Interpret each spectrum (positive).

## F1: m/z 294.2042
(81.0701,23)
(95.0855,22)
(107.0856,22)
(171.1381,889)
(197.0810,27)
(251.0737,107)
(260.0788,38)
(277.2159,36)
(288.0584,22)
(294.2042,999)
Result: Likely formula C15H29NO3 ([M+Na]+, ion C15H29NNaO3+). Another ion of the same compound would help confirm this. Retention 587 s.
Annotated peaks: 171.1381 C10H19O2+ (C5H10NNaO lost); 294.2042 C15H29NNaO3+ precursor

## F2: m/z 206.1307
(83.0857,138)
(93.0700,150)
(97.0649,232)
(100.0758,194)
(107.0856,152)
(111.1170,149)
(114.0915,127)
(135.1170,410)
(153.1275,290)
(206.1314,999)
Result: Ion formula probably C10H21ClNO+. Retention 588 s.
Annotated peaks: 83.0857 C6H11+ (C4H10ClNO lost); 93.0700 C7H9+ (C3H12ClNO lost); 97.0649 C6H9O+ (C4H12ClN lost); 100.0758 C5H10NO+ (C5H11Cl lost); 107.0856 C8H11+ (C2H10ClNO lost); 111.1170 C8H15+ (C2H6ClNO lost); 114.0915 C6H12NO+ (C4H9Cl lost); 206.1314 C10H21ClNO+ precursor

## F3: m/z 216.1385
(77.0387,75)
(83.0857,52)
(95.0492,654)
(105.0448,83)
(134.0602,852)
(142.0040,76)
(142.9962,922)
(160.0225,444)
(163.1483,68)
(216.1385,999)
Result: Likely formula C14H17NO ([M+H]+, ion C14H18NO+). Retention 591 s.
Annotated peaks: 77.0387 C6H5+ (C8H13NO lost); 83.0857 C6H11+ (C8H7NO lost); 95.0492 C6H7O+ (C8H11N lost); 134.0602 C8H8NO+ (C6H10 lost); 216.1385 C14H18NO+ precursor
Candidates for C14H17NO [M+H]+, with the chance of each: 2-cyclohexyl-3H-isoindol-1-one, O=C1c2ccccc2CN1C1CCCCC1 0.41; something else 0.59

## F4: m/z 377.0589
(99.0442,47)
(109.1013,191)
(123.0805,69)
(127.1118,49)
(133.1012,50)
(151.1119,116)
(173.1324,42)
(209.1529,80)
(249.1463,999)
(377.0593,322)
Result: By mass alone: 151.1119 C10H15O+, 123.0805 C8H11O+, 109.1013 C8H13+. Formula: undetermined. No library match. Retention 597 s.

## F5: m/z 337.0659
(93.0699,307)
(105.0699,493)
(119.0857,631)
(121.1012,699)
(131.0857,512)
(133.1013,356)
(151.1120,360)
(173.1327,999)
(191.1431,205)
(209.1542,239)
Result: By mass alone: 133.1013 C10H13+, 131.0857 C10H11+, 121.1012 C9H13+, 119.0857 C9H11+, 105.0699 C8H9+, 93.0699 C7H9+. Formula candidates: C14H18BrN4O+, score 0.10; C17H18ClO3S+, score 0.08. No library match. Retention 598 s.

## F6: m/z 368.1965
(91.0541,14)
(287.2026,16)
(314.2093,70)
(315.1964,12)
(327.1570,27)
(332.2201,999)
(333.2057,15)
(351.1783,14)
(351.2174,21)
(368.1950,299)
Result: Ion formula probably C18H32ClNNaO3+. Retention 604 s.
Annotated peaks: 332.2201 C18H31NNaO3+ (HCl lost); 368.1950 C18H32ClNNaO3+ precursor

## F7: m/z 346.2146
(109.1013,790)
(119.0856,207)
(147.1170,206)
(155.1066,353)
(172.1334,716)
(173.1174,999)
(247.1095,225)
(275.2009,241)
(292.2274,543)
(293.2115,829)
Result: By mass alone: 173.1174 C9H17O3+, 172.1334 C9H18NO2+, 155.1066 C9H15O2+, 147.1170 C11H15+, 119.0856 C9H11+, 109.1013 C8H13+. Formula candidates: C17H33NO4P+, score 0.09. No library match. Retention 604 s.

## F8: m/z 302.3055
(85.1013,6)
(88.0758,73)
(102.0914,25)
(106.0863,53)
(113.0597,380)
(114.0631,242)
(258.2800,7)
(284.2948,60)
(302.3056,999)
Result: Likely formula C18H36O2 ([M+NH4]+, ion C18H40NO2+). Retention 620 s.

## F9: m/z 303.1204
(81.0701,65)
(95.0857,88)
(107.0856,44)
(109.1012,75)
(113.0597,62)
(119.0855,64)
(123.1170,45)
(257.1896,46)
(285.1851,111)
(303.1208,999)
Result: Likely formula C15H20O5 ([M+Na]+, ion C15H20NaO5+). Retention 625 s.
Annotated peaks: 81.0701 C6H9+; 95.0857 C7H11+; 107.0856 C8H11+ (C7H9NaO5 lost); 109.1012 C8H13+ (C7H7NaO5 lost); 113.0597 C6H9O2+ (C9H11NaO3 lost); 119.0855 C9H11+ (C6H9NaO5 lost); 123.1170 C9H15+ (C6H5NaO5 lost); 303.1208 C15H20NaO5+ precursor
Candidates for C15H20O5 [M+Na]+, with the chance of each: Phaseic acid, CC(C=CC1(O)C2(C)COC1(C)CC(=O)C2)=CC(=O)O 0.04; CC(C)C1C2OC(=O)C1C1CCC3(C)C(=O)OC13C2O 0.03; Asperaculin A, CC1(C)CC2(C)COC(=O)C3OC(=O)C4(O)CCC1C324 0.03; something else 0.90

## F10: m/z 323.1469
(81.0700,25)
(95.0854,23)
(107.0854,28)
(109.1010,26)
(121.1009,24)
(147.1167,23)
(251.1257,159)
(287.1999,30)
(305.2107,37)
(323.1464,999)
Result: Ion formula probably C15H24NaO6+. Retention 628 s.
Annotated peaks: 81.0700 C6H9+; 95.0854 C7H11+; 107.0854 C8H11+; 109.1010 C8H13+; 121.1009 C9H13+; 147.1167 C11H15+ (C4H9NaO6 lost); 251.1257 C12H20NaO4+ (C3H4O2 lost); 323.1464 C15H24NaO6+ precursor

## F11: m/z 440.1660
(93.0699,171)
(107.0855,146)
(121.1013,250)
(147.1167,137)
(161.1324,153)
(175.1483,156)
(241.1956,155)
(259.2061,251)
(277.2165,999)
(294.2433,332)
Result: Ion formula probably C22H31ClNO4S+. Retention 631 s.
Annotated peaks: 93.0699 C7H9+; 107.0855 C8H11+; 121.1013 C9H13+; 147.1167 C11H15+; 161.1324 C12H17+; 175.1483 C13H19+; 241.1956 C18H25+ (C4H6ClNO4S lost); 259.2061 C18H27O+ (C4H4ClNO3S lost); 277.2165 C18H29O2+ (C4H2ClNO2S lost)
Candidates for C22H30ClNO4S [M+H]+, with the chance of each: Cc1cc(Cl)ccc1S(=O)(=O)NCC1C2CCC(CC2)C1C=CCCCC(=O)O 0.12; something else 0.88

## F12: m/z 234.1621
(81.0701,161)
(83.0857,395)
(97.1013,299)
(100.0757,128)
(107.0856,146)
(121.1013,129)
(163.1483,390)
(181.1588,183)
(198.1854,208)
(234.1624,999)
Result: Tentatively 12-chlorododecanamide, NC(=O)CCCCCCCCCCCCl or a related isomer (C12H24ClNO, [M+H]+). Retention 632 s.
Annotated peaks: 81.0701 C6H9+ (C6H16ClNO lost); 83.0857 C6H11+ (C6H14ClNO lost); 97.1013 C7H13+ (C5H12ClNO lost); 100.0757 C5H10NO+ (C7H15Cl lost); 107.0856 C8H11+ (C4H14ClNO lost); 121.1013 C9H13+ (C3H12ClNO lost); 198.1854 C12H24NO+ (HCl lost); 234.1624 C12H25ClNO+ precursor
Candidates for C12H24ClNO [M+H]+, with the chance of each: 12-chlorododecanamide, NC(=O)CCCCCCCCCCCCl 0.68; something else 0.32

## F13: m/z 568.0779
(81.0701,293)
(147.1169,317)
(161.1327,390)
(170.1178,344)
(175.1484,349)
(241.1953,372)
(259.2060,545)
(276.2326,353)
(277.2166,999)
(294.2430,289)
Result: By mass alone: 170.1178 C9H16NO2+, 161.1327 C12H17+, 147.1169 C11H15+, 81.0701 C6H9+. Formula: undetermined. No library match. Retention 636 s.

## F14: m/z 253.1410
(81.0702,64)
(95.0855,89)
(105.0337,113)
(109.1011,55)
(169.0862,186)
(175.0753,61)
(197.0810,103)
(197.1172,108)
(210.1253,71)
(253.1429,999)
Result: By mass alone: 109.1011 C8H13+, 95.0855 C7H11+, 81.0702 C6H9+. Formula candidates: C12H22NaO4+, score 0.18. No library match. Retention 637 s.

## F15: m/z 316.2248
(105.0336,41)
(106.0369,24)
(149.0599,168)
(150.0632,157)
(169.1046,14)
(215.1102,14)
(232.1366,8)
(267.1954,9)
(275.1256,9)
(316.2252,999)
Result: Ion formula probably C18H31NNaO2+. Another ion of the same compound would help confirm this. Retention 639 s.
Annotated peaks: 105.0336 C7H5O+; 149.0599 C9H9O2+ (C9H22NNa lost); 316.2252 C18H31NNaO2+ precursor

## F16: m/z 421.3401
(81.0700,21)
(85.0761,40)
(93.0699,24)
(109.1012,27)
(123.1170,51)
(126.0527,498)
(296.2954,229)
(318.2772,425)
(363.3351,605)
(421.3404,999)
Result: [M+Na]+ of C23H46N2O3; probably pendecamaine, CCCCCCCCCCCCCCCC(=O)NCCC[N+](C)(C)CC(=O)[O-] or a near isomer. Retention 650 s.
Annotated peaks: 85.0761 C4H9N2+; 93.0699 C7H9+; 109.1012 C8H13+; 123.1170 C9H15+; 126.0527 C4H9NNaO2+; 296.2954 C19H38NO+ (C4H8NNaO2 lost); 318.2772 C19H37NNaO+ (C4H9NO2 lost); 363.3351 C21H44N2NaO+ (C2H2O2 lost); 421.3404 C23H46N2NaO3+ precursor
Candidates for C23H46N2O3 [M+Na]+, with the chance of each: pendecamaine, CCCCCCCCCCCCCCCC(=O)NCCC[N+](C)(C)CC(=O)[O-] 0.77; something else 0.23

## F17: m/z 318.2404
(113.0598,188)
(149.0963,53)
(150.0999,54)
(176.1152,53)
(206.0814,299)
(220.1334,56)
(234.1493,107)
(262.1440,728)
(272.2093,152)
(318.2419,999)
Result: Ion formula C18H33NNaO2+; adduct and structure open. Another ion of the same compound would help confirm this. Retention 651 s.

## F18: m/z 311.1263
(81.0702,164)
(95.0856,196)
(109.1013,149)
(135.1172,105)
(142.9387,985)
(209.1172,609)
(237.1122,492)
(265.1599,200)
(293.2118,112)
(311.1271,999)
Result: By mass alone: 135.1172 C10H15+, 109.1013 C8H13+, 95.0856 C7H11+, 81.0702 C6H9+. Formula: undetermined. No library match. Retention 651 s.

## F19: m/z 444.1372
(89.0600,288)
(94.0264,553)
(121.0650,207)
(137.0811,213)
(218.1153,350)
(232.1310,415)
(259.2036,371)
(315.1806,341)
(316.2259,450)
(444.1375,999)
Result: By mass alone: 137.0811 C5H13O4+, 121.0650 C8H9O+, 89.0600 C4H9O2+. Formula: undetermined. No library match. Retention 673 s.

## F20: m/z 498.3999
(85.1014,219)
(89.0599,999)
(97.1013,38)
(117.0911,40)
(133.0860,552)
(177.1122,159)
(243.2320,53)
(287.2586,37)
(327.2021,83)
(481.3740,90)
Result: Tentatively CCCCCCCCCCCOCCOCCOCCOCCOCCOCCOCCO or a related isomer (C25H52O8, [M+NH4]+). Likely class: Organooxygen compounds. Retention 675 s.
Annotated peaks: 85.1014 C6H13+; 89.0599 C4H9O2+; 117.0911 C6H13O2+; 133.0860 C6H13O3+; 177.1122 C8H17O4+; 243.2320 C15H31O2+; 327.2021 C14H31O8+ (C11H25N lost); 481.3740 C25H53O8+ (NH3 lost)
Candidates for C25H52O8 [M+NH4]+, with the chance of each: CCCCCCCCCCCOCCOCCOCCOCCOCCOCCOCCO 0.56; something else 0.44

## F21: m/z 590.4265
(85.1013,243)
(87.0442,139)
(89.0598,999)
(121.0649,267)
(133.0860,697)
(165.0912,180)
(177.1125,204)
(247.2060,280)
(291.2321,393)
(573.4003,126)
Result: Tentatively CCCCCCCCCc1ccc(OCCOCCOCCOCCOCCOCCOCCOCCO)cc1 or a related isomer (C31H56O9, [M+NH4]+). Likely class: Phenol ethers. Retention 676 s.
Annotated peaks: 85.1013 C6H13+; 87.0442 C4H7O2+; 121.0649 C8H9O+; 165.0912 C10H13O2+; 247.2060 C17H27O+; 291.2321 C19H31O2+; 573.4003 C31H57O9+ (NH3 lost)
Candidates for C31H56O9 [M+NH4]+, with the chance of each: CCCCCCCCCc1ccc(OCCOCCOCCOCCOCCOCCOCCOCCO)cc1 0.30; CCCCCCC(C)(C)c1ccc(OCCOCCOCCOCCOCCOCCOCCOCCO)cc1 0.20; something else 0.50

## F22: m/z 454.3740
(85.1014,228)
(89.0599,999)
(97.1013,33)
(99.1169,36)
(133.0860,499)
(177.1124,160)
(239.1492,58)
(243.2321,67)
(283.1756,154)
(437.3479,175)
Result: Tentatively CCCCCCCCCCCOCCOCCOCCOCCOCCOCCO or a related isomer (C23H48O7, [M+NH4]+). Likely class: Organooxygen compounds. Retention 676 s.
Annotated peaks: 85.1014 C6H13+; 89.0599 C4H9O2+; 133.0860 C6H13O3+; 177.1124 C8H17O4+; 239.1492 C10H23O6+; 243.2321 C15H31O2+; 283.1756 C12H27O7+ (C11H25N lost); 437.3479 C23H49O7+ (NH3 lost)
Candidates for C23H48O7 [M+NH4]+, with the chance of each: CCCCCCCCCCCOCCOCCOCCOCCOCCOCCO 0.66; something else 0.34

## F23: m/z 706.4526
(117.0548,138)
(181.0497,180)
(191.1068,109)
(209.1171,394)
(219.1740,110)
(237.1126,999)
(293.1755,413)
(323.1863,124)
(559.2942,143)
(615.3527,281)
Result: Ion formula probably C39H64NO10+. Retention 682 s.
Annotated peaks: 117.0548 C5H9O3+; 181.0497 C9H9O4+; 191.1068 C12H15O2+; 209.1171 C12H17O3+; 219.1740 C15H23O+; 237.1126 C13H17O4+; 293.1755 C17H25O4+; 323.1863 C18H27O5+

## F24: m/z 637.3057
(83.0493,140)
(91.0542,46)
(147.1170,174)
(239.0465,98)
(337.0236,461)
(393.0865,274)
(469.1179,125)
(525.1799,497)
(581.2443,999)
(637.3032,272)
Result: [M+H]+ of C33H50O8P2; best candidate, uncertain: CC(C)(C)c1ccc(OP2(=O)OCC3(CO2)COP(=O)(Oc2ccc(C(C)(C)C)cc2C(C)(C)C)OC3)c(C(C)(C)C)c1. Likely class: Organic phosphoric acids and derivatives. Retention 690 s.
Annotated peaks: 83.0493 C5H7O+; 91.0542 C7H7+; 147.1170 C11H15+; 239.0465 C11H12O4P+; 337.0236 C11H15O8P2+; 393.0865 C15H23O8P2+; 469.1179 C21H27O8P2+ (C12H24 lost); 525.1799 C25H35O8P2+ (C8H16 lost); 581.2443 C29H43O8P2+ (C4H8 lost); 637.3032 C33H51O8P2+ precursor
Candidates for C33H50O8P2 [M+H]+, with the chance of each: CC(C)(C)c1ccc(OP2(=O)OCC3(CO2)COP(=O)(Oc2ccc(C(C)(C)C)cc2C(C)(C)C)OC3)c(C(C)(C)C)c1 0.65; something else 0.35

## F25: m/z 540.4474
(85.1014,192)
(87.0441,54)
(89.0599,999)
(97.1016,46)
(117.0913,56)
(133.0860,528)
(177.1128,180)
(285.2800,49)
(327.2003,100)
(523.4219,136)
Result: Tentatively CCCCCCCCCCCCCCOCCOCCOCCOCCOCCOCCOCCO or a related isomer (C28H58O8, [M+NH4]+). Likely class: Organooxygen compounds. Retention 720 s.
Annotated peaks: 85.1014 C6H13+; 87.0441 C4H7O2+; 97.1016 C7H13+; 117.0913 C6H13O2+; 285.2800 C18H37O2+; 523.4219 C28H59O8+ (NH3 lost)
Candidates for C28H58O8 [M+NH4]+, with the chance of each: CCCCCCCCCCCCCCOCCOCCOCCOCCOCCOCCOCCO 0.52; something else 0.48

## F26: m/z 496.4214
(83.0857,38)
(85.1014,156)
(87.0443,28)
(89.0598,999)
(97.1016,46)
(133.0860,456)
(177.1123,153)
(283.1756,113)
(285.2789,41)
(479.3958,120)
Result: Tentatively 3,6,9,12,15,18-Hexaoxadotriacontan-1-ol, CCCCCCCCCCCCCCOCCOCCOCCOCCOCCOCCO or a related isomer (C26H54O7, [M+NH4]+). Likely class: Organooxygen compounds. Retention 721 s.
Annotated peaks: 85.1014 C6H13+; 97.1016 C7H13+; 283.1756 C12H27O7+; 479.3958 C26H55O7+ (NH3 lost)
Candidates for C26H54O7 [M+NH4]+, with the chance of each: 3,6,9,12,15,18-Hexaoxadotriacontan-1-ol, CCCCCCCCCCCCCCOCCOCCOCCOCCOCCOCCO 0.59; something else 0.41

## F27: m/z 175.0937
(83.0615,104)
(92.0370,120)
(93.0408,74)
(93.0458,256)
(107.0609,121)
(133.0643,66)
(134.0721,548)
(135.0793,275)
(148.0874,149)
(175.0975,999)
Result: Formula: undetermined. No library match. Retention 736 s.

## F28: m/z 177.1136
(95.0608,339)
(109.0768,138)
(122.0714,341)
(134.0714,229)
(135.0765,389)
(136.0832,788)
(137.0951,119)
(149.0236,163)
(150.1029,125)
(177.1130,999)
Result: Ion formula C9H13N4+; adduct and structure open. Retention 752 s.
Annotated peaks: 95.0608 C5H7N2+ (C4H6N2 lost); 109.0768 C6H9N2+ (C3H4N2 lost); 122.0714 C6H8N3+ (C3H5N lost); 134.0714 C7H8N3+ (C2H5N lost); 137.0951 C7H11N3+•; 150.1029 C8H12N3+ (HCN lost); 177.1130 C9H13N4+ precursor

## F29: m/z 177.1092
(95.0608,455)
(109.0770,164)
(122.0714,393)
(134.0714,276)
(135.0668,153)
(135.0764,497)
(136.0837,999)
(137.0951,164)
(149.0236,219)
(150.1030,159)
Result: Formula: undetermined. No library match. Retention 756 s.

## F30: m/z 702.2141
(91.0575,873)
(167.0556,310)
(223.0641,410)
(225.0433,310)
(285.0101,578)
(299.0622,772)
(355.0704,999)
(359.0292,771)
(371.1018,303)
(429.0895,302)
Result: Likely siloxane background ion. Retention 765 s.

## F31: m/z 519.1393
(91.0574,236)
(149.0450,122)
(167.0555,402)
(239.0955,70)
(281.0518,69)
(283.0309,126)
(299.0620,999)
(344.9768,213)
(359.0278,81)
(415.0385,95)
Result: Likely siloxane background ion. Retention 780 s.

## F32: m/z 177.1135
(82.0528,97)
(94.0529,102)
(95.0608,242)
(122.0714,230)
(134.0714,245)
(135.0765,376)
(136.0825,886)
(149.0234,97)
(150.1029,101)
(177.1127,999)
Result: Likely formula C9H12N4 ([M+H]+, ion C9H13N4+). Retention 786 s.

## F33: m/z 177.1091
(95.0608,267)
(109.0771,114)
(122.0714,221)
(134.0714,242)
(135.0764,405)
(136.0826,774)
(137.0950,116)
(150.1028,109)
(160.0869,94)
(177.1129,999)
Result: Formula: undetermined. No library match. Retention 789 s.

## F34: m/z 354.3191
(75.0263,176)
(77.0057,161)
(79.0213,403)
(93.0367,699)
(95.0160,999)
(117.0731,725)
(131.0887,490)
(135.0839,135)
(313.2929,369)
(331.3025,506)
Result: Formula: undetermined. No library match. Retention 793 s.

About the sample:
Source given for the study: environmental samples
Acquired on: Q Exactive
Sample: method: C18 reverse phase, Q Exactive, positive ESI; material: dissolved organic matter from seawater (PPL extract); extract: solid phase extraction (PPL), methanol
Project: Lab ETNP 2017 and 2018
Keywords: DOM, marine metabolomes
MassIVE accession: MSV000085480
